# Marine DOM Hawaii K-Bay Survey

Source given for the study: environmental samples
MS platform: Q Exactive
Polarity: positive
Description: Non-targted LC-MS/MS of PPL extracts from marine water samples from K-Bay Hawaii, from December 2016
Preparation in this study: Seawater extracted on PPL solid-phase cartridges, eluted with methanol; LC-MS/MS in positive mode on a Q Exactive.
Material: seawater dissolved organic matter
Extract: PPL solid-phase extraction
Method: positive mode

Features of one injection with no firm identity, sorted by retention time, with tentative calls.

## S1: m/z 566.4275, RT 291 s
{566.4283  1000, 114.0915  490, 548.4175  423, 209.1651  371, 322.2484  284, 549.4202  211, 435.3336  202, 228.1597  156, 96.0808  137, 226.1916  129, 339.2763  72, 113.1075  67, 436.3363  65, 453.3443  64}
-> By mass alone: 113.1075 C6H13N2+, 96.0808 C6H10N+.

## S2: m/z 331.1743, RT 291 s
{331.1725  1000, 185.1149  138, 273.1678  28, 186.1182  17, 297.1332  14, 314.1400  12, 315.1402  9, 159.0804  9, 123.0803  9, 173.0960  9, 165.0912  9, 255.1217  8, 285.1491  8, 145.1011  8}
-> By mass alone: 145.1011 C11H13+.

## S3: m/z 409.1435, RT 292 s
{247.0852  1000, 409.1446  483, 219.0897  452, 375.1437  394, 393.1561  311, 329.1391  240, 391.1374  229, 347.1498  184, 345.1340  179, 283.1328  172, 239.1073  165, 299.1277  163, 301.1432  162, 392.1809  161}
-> Unknown.

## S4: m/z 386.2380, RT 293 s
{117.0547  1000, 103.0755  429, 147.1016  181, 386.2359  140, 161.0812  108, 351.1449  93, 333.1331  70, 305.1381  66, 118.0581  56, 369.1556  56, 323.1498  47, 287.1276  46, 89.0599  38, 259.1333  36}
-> By mass alone: 117.0547 C5H9O3+.

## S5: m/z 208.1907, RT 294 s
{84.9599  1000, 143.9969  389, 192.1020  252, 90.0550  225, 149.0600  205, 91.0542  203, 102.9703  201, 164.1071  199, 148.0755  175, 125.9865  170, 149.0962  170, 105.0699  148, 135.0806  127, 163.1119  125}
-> Likely inorganic or metal-containing ion. This scan alone may not settle the call. (p = 0.78)

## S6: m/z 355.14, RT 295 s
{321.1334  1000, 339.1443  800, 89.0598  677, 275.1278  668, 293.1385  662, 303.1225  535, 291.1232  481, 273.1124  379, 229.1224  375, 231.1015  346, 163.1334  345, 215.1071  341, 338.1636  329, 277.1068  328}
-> Probably not a sample metabolite as such: calcium adduct ion, CaC14H28O6Na+. (p = 0.67)

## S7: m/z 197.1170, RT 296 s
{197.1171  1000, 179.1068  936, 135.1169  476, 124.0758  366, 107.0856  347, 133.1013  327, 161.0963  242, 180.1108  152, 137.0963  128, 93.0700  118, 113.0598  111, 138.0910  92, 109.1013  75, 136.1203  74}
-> By mass alone: 135.1169 C10H15+, 133.1013 C10H13+, 109.1013 C8H13+, 107.0856 C8H11+, 93.0700 C7H9+.

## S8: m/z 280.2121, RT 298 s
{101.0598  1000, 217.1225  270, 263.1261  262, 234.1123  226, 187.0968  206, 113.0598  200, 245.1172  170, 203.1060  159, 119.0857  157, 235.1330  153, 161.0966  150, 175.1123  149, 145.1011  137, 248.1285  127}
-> By mass alone: 119.0857 C9H11+.

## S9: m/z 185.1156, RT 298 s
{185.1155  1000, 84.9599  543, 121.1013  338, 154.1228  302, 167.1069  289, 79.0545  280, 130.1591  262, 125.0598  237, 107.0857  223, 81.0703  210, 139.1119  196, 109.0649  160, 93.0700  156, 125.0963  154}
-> By mass alone: 121.1013 C9H13+, 107.0857 C8H11+, 93.0700 C7H9+, 81.0703 C6H9+, 79.0545 C6H7+.

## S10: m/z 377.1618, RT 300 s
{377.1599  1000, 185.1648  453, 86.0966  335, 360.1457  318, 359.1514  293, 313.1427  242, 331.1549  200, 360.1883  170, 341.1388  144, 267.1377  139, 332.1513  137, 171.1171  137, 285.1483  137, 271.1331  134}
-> By mass alone: 171.1171 C13H15+, 86.0966 C5H12N+. Often a marker: 86.0966 (leucine or isoleucine immonium); isomers are possible.

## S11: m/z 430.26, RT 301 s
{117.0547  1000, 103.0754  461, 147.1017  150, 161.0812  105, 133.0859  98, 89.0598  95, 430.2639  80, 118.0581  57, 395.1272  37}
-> By mass alone: 117.0547 C5H9O3+, 89.0598 C4H9O2+.

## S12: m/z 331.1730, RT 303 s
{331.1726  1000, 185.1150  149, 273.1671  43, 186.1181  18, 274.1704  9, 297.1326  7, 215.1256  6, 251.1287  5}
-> Unassigned.

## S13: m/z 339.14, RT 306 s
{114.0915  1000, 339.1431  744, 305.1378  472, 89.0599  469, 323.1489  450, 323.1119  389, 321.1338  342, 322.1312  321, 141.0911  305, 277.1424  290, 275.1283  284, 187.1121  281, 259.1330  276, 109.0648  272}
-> By mass alone: 89.0599 C4H9O2+. Often a marker: 89.0599 (polyethylene glycol unit); isomers are possible.

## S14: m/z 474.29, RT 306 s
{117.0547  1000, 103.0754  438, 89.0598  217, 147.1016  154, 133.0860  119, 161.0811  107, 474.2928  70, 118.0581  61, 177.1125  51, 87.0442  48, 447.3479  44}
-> By mass alone: 117.0547 C5H9O3+, 89.0598 C4H9O2+. Often a marker: 89.0598 (polyethylene glycol unit); isomers are possible.

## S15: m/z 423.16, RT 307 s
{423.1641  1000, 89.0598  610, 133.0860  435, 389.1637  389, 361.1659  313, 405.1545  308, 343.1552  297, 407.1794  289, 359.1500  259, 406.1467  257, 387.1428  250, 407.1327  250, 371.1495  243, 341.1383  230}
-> By mass alone: 89.0598 C4H9O2+. Often a marker: 89.0598 (polyethylene glycol unit); isomers are possible.

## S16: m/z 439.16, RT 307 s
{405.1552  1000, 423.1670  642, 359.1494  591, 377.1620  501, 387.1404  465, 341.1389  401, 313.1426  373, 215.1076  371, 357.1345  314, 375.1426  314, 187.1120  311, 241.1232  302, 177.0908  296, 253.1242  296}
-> No confident match or formula.

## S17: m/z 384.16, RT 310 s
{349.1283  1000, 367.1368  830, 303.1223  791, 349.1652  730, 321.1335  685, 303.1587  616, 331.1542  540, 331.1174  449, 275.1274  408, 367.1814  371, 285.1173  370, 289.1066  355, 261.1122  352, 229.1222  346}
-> Probably not a sample metabolite as such: calcium adduct ion, CaC13H32N2O6S+. (p = 0.72)

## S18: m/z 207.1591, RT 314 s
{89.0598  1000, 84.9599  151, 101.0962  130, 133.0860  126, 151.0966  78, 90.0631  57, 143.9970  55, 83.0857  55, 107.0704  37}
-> By mass alone: 89.0598 C4H9O2+. Often a marker: 89.0598 (polyethylene glycol unit); isomers are possible.

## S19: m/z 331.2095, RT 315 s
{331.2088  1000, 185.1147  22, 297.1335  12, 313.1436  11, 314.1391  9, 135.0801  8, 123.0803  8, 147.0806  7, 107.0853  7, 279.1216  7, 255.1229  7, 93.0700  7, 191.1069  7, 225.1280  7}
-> By mass alone: 93.0700 C7H9+.

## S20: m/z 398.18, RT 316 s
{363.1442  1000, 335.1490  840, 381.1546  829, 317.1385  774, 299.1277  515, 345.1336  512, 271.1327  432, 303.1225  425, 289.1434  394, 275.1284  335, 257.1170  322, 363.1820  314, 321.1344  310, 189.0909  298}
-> Unassigned.

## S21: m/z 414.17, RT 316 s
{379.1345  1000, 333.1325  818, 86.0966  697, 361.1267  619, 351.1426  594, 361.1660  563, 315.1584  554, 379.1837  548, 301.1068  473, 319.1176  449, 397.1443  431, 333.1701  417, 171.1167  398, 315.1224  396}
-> Likely metal adduct ion. (p = 0.71)

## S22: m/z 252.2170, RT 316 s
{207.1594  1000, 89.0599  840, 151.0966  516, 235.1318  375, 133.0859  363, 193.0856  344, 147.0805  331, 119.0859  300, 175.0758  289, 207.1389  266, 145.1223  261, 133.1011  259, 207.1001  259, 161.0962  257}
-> Not annotated.

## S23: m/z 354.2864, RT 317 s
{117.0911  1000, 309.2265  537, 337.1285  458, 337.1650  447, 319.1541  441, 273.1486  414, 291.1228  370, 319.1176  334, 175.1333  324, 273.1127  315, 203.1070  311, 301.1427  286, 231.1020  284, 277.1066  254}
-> Not annotated.

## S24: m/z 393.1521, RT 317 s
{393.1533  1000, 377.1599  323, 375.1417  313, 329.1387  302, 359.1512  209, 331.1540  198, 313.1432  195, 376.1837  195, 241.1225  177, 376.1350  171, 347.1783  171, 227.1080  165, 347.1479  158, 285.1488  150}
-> Likely metal adduct ion. (p = 0.63)

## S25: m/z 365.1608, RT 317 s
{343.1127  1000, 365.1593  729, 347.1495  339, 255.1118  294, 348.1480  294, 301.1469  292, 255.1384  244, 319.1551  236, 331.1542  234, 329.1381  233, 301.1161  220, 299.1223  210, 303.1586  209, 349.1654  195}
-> Unassigned.

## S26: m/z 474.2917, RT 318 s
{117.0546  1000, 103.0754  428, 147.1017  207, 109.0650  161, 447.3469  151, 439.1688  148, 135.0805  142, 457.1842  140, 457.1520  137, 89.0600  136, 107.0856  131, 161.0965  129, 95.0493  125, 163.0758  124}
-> By mass alone: 117.0546 C5H9O3+, 107.0856 C8H11+, 89.0600 C4H9O2+.

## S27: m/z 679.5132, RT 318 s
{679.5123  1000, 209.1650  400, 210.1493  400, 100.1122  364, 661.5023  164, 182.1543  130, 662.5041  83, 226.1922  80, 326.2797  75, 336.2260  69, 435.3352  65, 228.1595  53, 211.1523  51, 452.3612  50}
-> By mass alone: 100.1122 C6H14N+.

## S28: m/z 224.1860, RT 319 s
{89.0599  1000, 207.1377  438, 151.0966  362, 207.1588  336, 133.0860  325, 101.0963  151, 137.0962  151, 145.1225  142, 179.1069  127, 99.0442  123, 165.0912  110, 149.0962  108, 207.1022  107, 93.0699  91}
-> Unassigned.

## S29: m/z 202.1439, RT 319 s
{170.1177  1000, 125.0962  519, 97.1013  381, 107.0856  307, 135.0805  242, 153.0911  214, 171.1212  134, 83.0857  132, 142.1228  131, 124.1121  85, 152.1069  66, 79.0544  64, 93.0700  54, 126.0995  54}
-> By mass alone: 124.1121 C8H14N+, 97.1013 C7H13+, 83.0857 C6H11+.
